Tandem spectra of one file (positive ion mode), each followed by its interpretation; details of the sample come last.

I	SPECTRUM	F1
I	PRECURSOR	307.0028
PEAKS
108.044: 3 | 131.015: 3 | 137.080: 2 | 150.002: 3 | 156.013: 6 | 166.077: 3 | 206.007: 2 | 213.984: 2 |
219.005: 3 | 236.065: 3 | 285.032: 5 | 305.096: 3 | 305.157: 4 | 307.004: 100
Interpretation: The ion is C10H9ClN4NaO2S+. Another ion of the same compound would help confirm this. RT = 2.7 min

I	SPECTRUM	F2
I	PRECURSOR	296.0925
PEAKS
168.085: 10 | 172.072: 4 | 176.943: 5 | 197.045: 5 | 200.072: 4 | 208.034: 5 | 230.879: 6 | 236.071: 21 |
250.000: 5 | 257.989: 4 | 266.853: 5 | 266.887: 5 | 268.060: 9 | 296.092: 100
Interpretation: Ion formula probably C17H14NO4+. A better scan would help confirm this. RT = 2.2 min

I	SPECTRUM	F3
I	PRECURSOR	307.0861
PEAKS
93.035: 3 | 120.044: 9 [C7H6NO+ (piece *c1ccc(NC=O)cc1)] | 123.080: 8 [C8H11O+] | 124.087: 18 [C6H10N3+ (piece *Nc1nc(C)cc(C)n1)] | 136.048: 2 | 148.050: 6 [C7H6N3O+] | 184.005: 12 [C5H4N4O2S+•] | 186.034: 3 |
198.096: 2 | 204.046: 16 [C9H8N4S+•] | 213.116: 3 | 217.130: 1 | 241.109: 3 [C13H13N4O+ (H2O2S lost)] | 307.087: 100 [C13H15N4O3S+ precursor]
Interpretation: [M+H]+ of C13H14N4O3S, probably Cc1cc(C)nc(NS(=O)(=O)c2ccc(NC=O)cc2)n1. Class: Benzene and substituted derivatives. RT = 2.4 min.
Structure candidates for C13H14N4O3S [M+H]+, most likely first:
0.70 Cc1cc(C)nc(NS(=O)(=O)c2ccc(NC=O)cc2)n1
0.30 not listed

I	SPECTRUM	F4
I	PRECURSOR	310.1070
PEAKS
182.062: 17 | 183.065: 2 | 194.059: 2 [C13H8NO+] | 210.054: 11 [C13H8NO2+] | 210.091: 8 [C14H12NO+] | 211.057: 1 | 211.092: 1 | 238.086: 41 [C15H12NO2+ (C3H4O2 lost)] |
239.089: 7 | 282.076: 19 [C16H12NO4+ (C2H4 lost)] | 283.076: 2 | 299.010: 4 | 308.019: 2 | 310.108: 100 [C18H16NO4+ precursor]
Interpretation: Ion formula probably C18H16NO4+. RT = 2.5 min

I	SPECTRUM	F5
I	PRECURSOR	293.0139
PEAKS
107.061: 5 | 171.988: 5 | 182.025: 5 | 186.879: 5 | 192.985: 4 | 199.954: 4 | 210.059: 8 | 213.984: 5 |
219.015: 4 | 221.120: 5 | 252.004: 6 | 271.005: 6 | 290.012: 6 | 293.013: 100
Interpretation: The ion is C9H10N4NaO2S2+. Another ion of the same compound would help confirm this. RT = 2.5 min

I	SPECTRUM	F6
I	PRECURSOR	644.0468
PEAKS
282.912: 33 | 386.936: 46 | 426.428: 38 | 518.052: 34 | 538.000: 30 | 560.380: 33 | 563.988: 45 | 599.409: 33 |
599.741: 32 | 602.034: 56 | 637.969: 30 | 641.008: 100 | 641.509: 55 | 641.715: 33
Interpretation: Neutral losses: C2H2O to 602.034. RT = 2.2 min

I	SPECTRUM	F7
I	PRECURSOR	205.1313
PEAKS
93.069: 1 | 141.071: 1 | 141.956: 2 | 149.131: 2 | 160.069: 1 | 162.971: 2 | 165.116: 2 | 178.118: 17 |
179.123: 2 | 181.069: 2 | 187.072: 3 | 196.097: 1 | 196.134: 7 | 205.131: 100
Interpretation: The ion is C10H18N2NaO+. A better scan would help confirm this. RT = 3.2 min

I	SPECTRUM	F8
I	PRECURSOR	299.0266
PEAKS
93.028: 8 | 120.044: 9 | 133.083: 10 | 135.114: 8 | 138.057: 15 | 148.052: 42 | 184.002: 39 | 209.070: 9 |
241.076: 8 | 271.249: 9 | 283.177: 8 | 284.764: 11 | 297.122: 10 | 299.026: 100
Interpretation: Ion formula probably C10H11N4O3S2+. RT = 2.7 min

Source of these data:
Organism listed for the study: Homo sapiens
Instrument: maXis
Study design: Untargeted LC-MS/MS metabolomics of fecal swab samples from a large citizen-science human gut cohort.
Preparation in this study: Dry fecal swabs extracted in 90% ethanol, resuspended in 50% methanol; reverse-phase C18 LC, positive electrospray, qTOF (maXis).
Study: AmericanGut3K dataset
